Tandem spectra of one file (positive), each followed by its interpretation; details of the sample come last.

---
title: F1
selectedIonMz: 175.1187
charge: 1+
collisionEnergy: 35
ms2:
  175.120: 100  # C6H15N4O2+ (precursor)
  158.092: 22  # C6H12N3O2+
  130.098: 34  # C5H12N3O+
  130.032: 46
  116.071: 64  # C5H10NO2+
  88.022: 62
  70.066: 79  # C4H8N+
  60.056: 59
Interpretation: Tentatively Arginine, NC(N)=NCCCC(N)C(=O)O (C6H14N4O2, [M+H]+). Likely class: Carboxylic acids and derivatives. RT = 17.3 min.
Structure candidates for C6H14N4O2 [M+H]+, most likely first: Arginine, NC(N)=NCCCC(N)C(=O)O (69%); not listed (31%)

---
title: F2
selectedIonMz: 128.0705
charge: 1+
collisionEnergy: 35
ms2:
  88.076: 100
  86.006: 33
  84.081: 66  # C5H10N+
  84.045: 37  # C4H6NO+
  83.872: 17
  76.009: 16
  74.097: 48
  57.070: 15  # C4H9+
Interpretation: Ion formula C6H10NO2+; adduct and structure open. A better scan would help confirm this. RT = 5.9 min

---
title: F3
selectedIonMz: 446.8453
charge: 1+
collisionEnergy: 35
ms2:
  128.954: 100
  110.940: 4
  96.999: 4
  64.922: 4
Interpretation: Reads as inorganic or metal-containing ion. RT = 1.1 min

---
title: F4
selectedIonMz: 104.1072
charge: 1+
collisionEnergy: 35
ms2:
  104.107: 100  # C5H14NO+ (precursor)
  86.061: 2
  73.029: 1
  66.953: 1
  60.081: 12  # C3H10N+
  58.066: 9  # C3H8N+
  52.974: 1
Interpretation: [M]+ of C5H14NO; a weak lead is Choline, C[N+](C)(C)CCO or something close to it. The spectrum may be mixed. RT = 15.0 min.
Structure candidates for C5H14NO [M]+, most likely first: Choline, C[N+](C)(C)CCO (36%); not listed (64%)

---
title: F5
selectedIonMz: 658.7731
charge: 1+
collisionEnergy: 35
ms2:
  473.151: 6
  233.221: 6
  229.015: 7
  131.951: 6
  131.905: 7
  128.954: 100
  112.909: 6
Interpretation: Reads as inorganic or metal-containing ion. RT = 0.4 min

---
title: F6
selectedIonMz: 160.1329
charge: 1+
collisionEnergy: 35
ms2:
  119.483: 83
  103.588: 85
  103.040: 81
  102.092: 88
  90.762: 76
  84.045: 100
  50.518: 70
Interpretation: Ion formula C8H18NO2+; adduct and structure open. Some main peaks are unassigned, so the spectrum may be mixed. RT = 2.3 min

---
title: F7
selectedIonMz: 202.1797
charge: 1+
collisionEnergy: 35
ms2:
  202.180: 100  # C11H24NO2+ (precursor)
  177.791: 11
  102.092: 54  # C5H12NO+
  67.912: 10
  62.061: 15  # C2H8NO+
Interpretation: [M+H]+ of C11H23NO2, probably 4-Hydroxy-1-(2-hydroxyethyl)-2,2,6,6-tetramethylpiperidine, CC1(C)CC(O)CC(C)(C)N1CCO. RT = 1.5 min.
Structure candidates for C11H23NO2 [M+H]+, most likely first: 4-Hydroxy-1-(2-hydroxyethyl)-2,2,6,6-tetramethylpiperidine, CC1(C)CC(O)CC(C)(C)N1CCO (77%); 1-(methoxymethyl)-2,2,6,6-tetramethylpiperidin-4-ol, COCN1C(C)(C)CC(O)CC1(C)C (3%); not listed (20%)

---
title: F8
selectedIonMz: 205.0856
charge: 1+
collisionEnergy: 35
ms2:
  173.548: 6
  156.599: 6
  149.023: 100  # C8H5O3+
  121.029: 6  # C7H5O2+
  120.250: 6
  55.967: 5
Interpretation: Ion formula C12H13O3+; adduct and structure open. RT = 21.2 min

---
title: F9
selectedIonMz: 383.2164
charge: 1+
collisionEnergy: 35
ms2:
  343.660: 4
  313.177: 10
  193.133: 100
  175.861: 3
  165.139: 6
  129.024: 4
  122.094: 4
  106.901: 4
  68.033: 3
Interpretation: Small ions: 165.139 C10H17N2+. Formula candidates: C19H31N2O6+ (score 0.42, explains 57%). RT = 12.0 min

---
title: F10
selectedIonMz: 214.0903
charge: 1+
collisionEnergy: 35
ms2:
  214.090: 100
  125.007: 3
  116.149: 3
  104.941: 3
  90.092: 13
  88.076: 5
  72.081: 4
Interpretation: Ion formula probably C7H18NO4S+. The selected precursor is its M+2 isotope peak. RT = 25.1 min

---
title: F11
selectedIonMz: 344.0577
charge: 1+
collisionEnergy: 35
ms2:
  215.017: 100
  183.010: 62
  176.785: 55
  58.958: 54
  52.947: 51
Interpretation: Ion formula C11H15NNaO10+; adduct and structure open. This ion alone may not settle the call. RT = 12.9 min

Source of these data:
Organism or sample type: Mus musculus
MS platform: Thermo Q Exactive Orbitrap
Study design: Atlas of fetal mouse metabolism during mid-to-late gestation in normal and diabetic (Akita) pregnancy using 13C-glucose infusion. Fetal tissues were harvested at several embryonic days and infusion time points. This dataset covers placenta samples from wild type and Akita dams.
Run details: method: HILIC, polarity switching, 13C-glucose tracing; material: placenta; genotype: wild type; chromatography: HILIC; SeQuant ZIC-HILIC (150 x 2.1mm,5um)
Title: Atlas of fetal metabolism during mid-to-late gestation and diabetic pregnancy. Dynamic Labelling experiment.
